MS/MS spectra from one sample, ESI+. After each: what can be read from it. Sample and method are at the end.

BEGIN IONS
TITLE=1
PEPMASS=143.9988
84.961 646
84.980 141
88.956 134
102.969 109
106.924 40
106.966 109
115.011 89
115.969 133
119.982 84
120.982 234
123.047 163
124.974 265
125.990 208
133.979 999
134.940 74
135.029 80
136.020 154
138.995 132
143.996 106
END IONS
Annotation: Reads as inorganic or metal-containing ion. Retention 1.2 min.

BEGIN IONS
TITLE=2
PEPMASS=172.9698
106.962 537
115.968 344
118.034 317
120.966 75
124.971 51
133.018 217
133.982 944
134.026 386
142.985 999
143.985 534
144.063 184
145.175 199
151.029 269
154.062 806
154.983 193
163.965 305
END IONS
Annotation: Reads as inorganic or metal-containing ion. A better scan would help confirm this. Retention 1.3 min.

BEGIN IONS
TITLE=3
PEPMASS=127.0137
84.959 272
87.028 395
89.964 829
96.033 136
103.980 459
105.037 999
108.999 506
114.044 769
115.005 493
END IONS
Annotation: Reads as inorganic or metal-containing ion. A better scan would help confirm this. Retention 1.3 min.

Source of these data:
Source: Homo sapiens
Acquired on: maXis
Sample: material: facial skin swab; method: C18 reverse phase, ESI positive, maXis; extract: ethanol-water 1:1; clinical group: healthy
Project: Shiseido skin samples
Keywords: skin, beauty products
MassIVE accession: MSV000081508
